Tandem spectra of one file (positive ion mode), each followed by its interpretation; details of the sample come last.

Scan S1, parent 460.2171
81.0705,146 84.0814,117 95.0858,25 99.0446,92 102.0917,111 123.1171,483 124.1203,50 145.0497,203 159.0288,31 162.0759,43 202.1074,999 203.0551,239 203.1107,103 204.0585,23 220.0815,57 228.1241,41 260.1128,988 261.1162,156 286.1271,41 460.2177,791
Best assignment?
Tentative composition C21H34NO10+. (p = 0.58). Elutes at 119 s.
Peaks:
  m/z 81.0705 C6H9+
  m/z 84.0814 C5H10N+
  m/z 99.0446 C5H7O2+
  m/z 102.0917 C5H12NO+
  m/z 145.0497 C6H9O4+
  m/z 162.0759 C6H12NO4+
  m/z 202.1074 C9H16NO4+
  m/z 203.0551 C8H11O6+
  m/z 220.0815 C8H14NO6+
  m/z 228.1241 C11H18NO4+
  m/z 260.1128 C11H18NO6+
  m/z 460.2177 C21H34NO10+ precursor
Chance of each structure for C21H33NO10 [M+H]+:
  11% CC1(C)CC(OC(=O)CCC(=O)O)CC(C)(C)N1CCOC(=O)CCC(=O)OCC(=O)O (in silico)
  89% none of these

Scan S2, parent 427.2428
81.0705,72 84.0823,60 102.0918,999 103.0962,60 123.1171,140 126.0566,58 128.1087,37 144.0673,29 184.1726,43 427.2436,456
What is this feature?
Small ions: 102.0918 C5H12NO+, 81.0705 C6H9+. Candidate ion formulas, none certain: C21H35N2O7+, score 0.10. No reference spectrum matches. Elutes at 118 s.

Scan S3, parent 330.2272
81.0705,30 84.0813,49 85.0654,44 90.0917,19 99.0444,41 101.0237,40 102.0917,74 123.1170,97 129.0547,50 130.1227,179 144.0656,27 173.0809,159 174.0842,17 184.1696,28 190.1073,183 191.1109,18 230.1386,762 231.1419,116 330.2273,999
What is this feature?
C17H32NO5+; most likely C17H31NO5 as [M+H]+. No structure assigned. (p = 0.81). Elutes at 122 s.
Peaks:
  m/z 84.0813 C5H10N+
  m/z 85.0654 C5H9O+
  m/z 99.0444 C5H7O2+
  m/z 101.0237 C4H5O3+
  m/z 102.0917 C5H12NO+
  m/z 129.0547 C6H9O3+
  m/z 130.1227 C7H16NO+
  m/z 173.0809 C8H13O4+
  m/z 190.1073 C8H16NO4+
  m/z 230.1386 C11H20NO4+
  m/z 330.2273 C17H32NO5+ precursor
Chance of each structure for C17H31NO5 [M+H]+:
  15% CCOC(=O)CCC(=O)OCCN1C(C)(C)CC(O)CC1(C)C (in silico)
  9% CCOC(=O)CCC(=O)OC(C)N1C(C)(C)CC(O)CC1(C)C
  76% none of these

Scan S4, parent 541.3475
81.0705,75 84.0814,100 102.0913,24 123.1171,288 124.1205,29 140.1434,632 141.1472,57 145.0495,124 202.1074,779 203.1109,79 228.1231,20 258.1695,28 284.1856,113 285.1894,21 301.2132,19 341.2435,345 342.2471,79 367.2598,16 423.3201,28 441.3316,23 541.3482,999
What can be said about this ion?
Tentative composition C28H49N2O8+. (p = 0.51). Elutes at 118 s.
Peaks:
  m/z 81.0705 C6H9+
  m/z 84.0814 C5H10N+
  m/z 140.1434 C9H18N+
  m/z 145.0495 C6H9O4+
  m/z 202.1074 C9H16NO4+
  m/z 284.1856 C15H26NO4+
  m/z 341.2435 C18H33N2O4+
  m/z 541.3482 C28H49N2O8+ precursor

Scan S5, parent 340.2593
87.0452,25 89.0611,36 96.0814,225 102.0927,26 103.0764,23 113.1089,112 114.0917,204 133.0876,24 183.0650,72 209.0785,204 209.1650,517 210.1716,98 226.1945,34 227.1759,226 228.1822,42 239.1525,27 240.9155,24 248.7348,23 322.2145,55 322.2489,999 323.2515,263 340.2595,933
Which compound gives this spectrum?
[M+H]+ of C18H33N3O3, probably O=C1CCCCCNC(=O)CCCCCNC(=O)CCCCCN1. Likely class: Lactams. (p = 0.72). Elutes at 121 s.
Peaks:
  m/z 96.0814 C6H10N+
  m/z 114.0917 C6H12NO+
  m/z 209.1650 C12H21N2O+
  m/z 227.1759 C12H23N2O2+
  m/z 322.2489 C18H32N3O2+ (H2O lost)
  m/z 340.2595 C18H34N3O3+ precursor
Chance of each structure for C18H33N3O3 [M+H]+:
  72% O=C1CCCCCNC(=O)CCCCCNC(=O)CCCCCN1
  28% none of these

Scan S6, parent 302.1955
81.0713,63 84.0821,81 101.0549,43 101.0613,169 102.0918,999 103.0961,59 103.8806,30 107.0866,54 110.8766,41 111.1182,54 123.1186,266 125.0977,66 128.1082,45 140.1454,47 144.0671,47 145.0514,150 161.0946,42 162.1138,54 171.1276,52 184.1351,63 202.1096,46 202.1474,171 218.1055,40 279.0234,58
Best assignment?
[M+H]+ of C15H27NO5; best candidate, uncertain: CC1(C)CC(OC(=O)CCC(=O)O)CC(C)(C)N1CCO. A better scan would help confirm this. (p = 0.59). Elutes at 116 s.
Peaks:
  m/z 102.0918 C5H12NO+
  m/z 107.0866 C8H11+
  m/z 128.1082 C7H14NO+
  m/z 162.1138 C7H16NO3+
Chance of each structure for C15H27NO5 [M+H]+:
  59% CC1(C)CC(OC(=O)CCC(=O)O)CC(C)(C)N1CCO
  4% CC1(C)CC(O)CC(C)(C)N1CCOC(=O)CCC(=O)O
  3% CCON1C(C)(C)CC(OC(=O)CCC(=O)O)CC1(C)C
  3% CC(O)N1C(C)(C)CC(OC(=O)CCC(=O)O)CC1(C)C
  31% none of these

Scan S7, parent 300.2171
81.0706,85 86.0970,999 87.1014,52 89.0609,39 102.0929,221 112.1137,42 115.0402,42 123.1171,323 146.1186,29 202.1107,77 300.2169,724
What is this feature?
Candidate ion formulas, none certain: C16H30NO4+, score 0.63. The first would be C16H29NO4 as [M+H]+. If C16H30NO4+: assigned ions: 115.0402 C5H7O3+, 86.0970 C5H12N+, 81.0706 C6H9+. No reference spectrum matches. Elutes at 121 s.

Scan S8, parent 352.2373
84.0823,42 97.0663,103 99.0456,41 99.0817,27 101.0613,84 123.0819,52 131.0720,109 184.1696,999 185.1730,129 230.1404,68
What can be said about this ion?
Candidate ion formulas, none certain: C22H30N3O+, score 0.10. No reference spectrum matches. Elutes at 122 s.

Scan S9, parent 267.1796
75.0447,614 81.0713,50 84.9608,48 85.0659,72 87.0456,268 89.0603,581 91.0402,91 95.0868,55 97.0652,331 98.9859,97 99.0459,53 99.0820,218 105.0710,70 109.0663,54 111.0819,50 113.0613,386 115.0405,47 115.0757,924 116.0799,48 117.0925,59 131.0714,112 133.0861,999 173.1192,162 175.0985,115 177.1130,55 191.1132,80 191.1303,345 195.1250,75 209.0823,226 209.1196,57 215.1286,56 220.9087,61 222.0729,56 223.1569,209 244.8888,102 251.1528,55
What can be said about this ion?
Tentative composition C12H27O6+. (p = 0.65). Elutes at 116 s.
Peaks:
  m/z 75.0447 C3H7O2+
  m/z 85.0659 C5H9O+
  m/z 89.0603 C4H9O2+
  m/z 91.0402 C3H7O3+
  m/z 95.0868 C7H11+
  m/z 97.0652 C6H9O+
  m/z 105.0710 C8H9+
  m/z 115.0757 C6H11O2+
  m/z 131.0714 C6H11O3+
  m/z 133.0861 C6H13O3+
  m/z 177.1130 C8H17O4+ (C4H10O2 lost)
  m/z 215.1286 C11H19O4+ (CH8O2 lost)

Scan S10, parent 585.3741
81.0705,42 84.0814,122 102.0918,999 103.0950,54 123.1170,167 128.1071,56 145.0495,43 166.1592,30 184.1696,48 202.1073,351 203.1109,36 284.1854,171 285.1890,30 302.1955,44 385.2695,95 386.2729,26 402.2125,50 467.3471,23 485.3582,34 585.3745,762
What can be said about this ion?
Tentative composition C30H53N2O9+. (p = 0.69). Elutes at 118 s.
Peaks:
  m/z 81.0705 C6H9+
  m/z 84.0814 C5H10N+
  m/z 102.0918 C5H12NO+
  m/z 128.1071 C7H14NO+
  m/z 145.0495 C6H9O4+
  m/z 184.1696 C11H22NO+
  m/z 202.1073 C9H16NO4+
  m/z 284.1854 C15H26NO4+
  m/z 302.1955 C15H28NO5+
  m/z 385.2695 C20H37N2O5+
  m/z 402.2125 C19H32NO8+
  m/z 585.3745 C30H53N2O9+ precursor
Chance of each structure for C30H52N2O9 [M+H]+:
  10% CC1(C)CC(OC(=O)CCC(=O)OC2CC(C)(C)N(CCOC(=O)CCC(=O)O)C(C)(C)C2)CC(C)(C)N1CCO (in silico)
  90% none of these

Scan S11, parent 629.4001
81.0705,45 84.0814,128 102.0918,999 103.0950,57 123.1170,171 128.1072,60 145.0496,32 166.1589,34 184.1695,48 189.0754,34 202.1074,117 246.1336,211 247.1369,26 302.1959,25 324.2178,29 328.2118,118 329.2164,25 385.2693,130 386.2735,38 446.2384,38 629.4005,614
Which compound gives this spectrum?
Tentative composition C32H57N2O10+. (p = 0.60). Elutes at 119 s.
Peaks:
  m/z 81.0705 C6H9+
  m/z 84.0814 C5H10N+
  m/z 102.0918 C5H12NO+
  m/z 128.1072 C7H14NO+
  m/z 184.1695 C11H22NO+
  m/z 202.1074 C9H16NO4+
  m/z 246.1336 C11H20NO5+
  m/z 328.2118 C17H30NO5+
  m/z 385.2693 C20H37N2O5+
  m/z 629.4005 C32H57N2O10+ precursor
Chance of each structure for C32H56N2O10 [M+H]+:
  14% CC1(C)CC(OC(=O)CCC(=O)OCCOC(=O)CCC(=O)OC2CC(C)(C)N(CCO)C(C)(C)C2)CC(C)(C)N1CCO (in silico)
  86% none of these

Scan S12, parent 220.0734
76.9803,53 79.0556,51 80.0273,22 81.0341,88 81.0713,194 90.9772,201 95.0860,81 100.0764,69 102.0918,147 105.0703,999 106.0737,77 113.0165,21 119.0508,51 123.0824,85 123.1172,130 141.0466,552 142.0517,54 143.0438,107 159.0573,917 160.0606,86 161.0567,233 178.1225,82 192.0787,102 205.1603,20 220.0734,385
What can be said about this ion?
Losses from the precursor: CO to 192.0787. Small ions: 105.0703 C8H9+, 102.0918 C5H12NO+, 100.0764 C5H10NO+, 95.0860 C7H11+, 81.0341 C5H5O+. Candidate ion formulas, none certain: C8H15NO4P+, score 0.47. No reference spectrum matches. Elutes at 120 s.

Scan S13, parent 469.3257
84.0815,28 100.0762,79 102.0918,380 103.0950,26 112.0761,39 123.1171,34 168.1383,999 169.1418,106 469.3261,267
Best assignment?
Small ions: 102.0918 C5H12NO+, 100.0762 C5H10NO+. Candidate ion formulas, none certain: C25H45N2O6+, score 0.26. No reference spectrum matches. Elutes at 117 s.

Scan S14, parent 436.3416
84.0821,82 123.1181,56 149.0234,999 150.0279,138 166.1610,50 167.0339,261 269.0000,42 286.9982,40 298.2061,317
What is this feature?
Composition C26H46NO4+; not identified further. Likely class: Benzene and substituted derivatives. A better scan would help confirm this. (p = 0.96). Elutes at 119 s.
Peaks:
  m/z 149.0234 C8H5O3+
  m/z 167.0339 C8H7O4+
Chance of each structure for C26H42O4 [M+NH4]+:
  25% Dinonyl phthalate, CCCCCCCCCOC(=O)c1ccccc1C(=O)OCCCCCCCCC
  6% 2-octadecoxycarbonylbenzoic acid, CCCCCCCCCCCCCCCCCCOC(=O)c1ccccc1C(=O)O
  5% 2-(16-methylheptadecan-7-yloxycarbonyl)benzoic acid, CCCCCCC(CCCCCCCCC(C)C)OC(=O)c1ccccc1C(=O)O
  4% Octyl decyl phthalate, CCCCCCCCCCOC(=O)c1ccccc1C(=O)OCCCCCCCC
  4% 2-octadecan-5-yloxycarbonylbenzoic acid, CCCCCCCCCCCCCC(CCCC)OC(=O)c1ccccc1C(=O)O
  56% none of these

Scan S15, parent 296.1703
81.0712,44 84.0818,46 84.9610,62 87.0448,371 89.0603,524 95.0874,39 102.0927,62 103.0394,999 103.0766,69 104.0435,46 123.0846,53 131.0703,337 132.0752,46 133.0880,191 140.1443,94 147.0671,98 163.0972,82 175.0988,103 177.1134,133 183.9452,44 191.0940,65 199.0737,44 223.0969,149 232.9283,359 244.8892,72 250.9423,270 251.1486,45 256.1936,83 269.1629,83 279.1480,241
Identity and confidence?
[M+NH4]+ of C12H22O7; best candidate, uncertain: 1,4,7,10,13,16-hexaoxacyclooctadecan-2-one, O=C1COCCOCCOCCOCCOCCO1. (p = 0.62). Elutes at 118 s.
Peaks:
  m/z 87.0448 C4H7O2+
  m/z 89.0603 C4H9O2+
  m/z 103.0394 C4H7O3+
  m/z 103.0766 C5H11O2+
  m/z 131.0703 C6H11O3+
  m/z 163.0972 C7H15O4+
  m/z 175.0988 C11H13NO+•
  m/z 177.1134 C8H17O4+
  m/z 251.1486 C11H23O6+ (CH3NO lost)
Chance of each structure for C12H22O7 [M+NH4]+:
  62% 1,4,7,10,13,16-hexaoxacyclooctadecan-2-one, O=C1COCCOCCOCCOCCOCCO1
  38% none of these

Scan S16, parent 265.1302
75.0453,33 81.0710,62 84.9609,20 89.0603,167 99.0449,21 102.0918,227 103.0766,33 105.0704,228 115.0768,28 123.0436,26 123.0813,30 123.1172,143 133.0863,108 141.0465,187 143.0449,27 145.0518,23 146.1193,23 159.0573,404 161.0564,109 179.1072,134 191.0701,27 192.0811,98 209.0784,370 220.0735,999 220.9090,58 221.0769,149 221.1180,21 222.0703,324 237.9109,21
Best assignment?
Losses from the precursor: C2H7N to 220.0735. Small ions: 133.0863 C6H13O3+, 105.0704 C8H9+, 102.0918 C5H12NO+, 89.0603 C4H9O2+. Commonly read as 89.0603 (polyethylene glycol unit), though other structures fit. Formula: undetermined. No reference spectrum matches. Elutes at 121 s.

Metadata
Listed for the study as a whole: Homo sapiens, environmental samples
Instrument: Orbitrap (Q-Exactive)
Study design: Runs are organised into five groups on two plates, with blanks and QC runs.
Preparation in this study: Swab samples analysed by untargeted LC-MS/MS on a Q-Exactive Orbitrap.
Material: swab
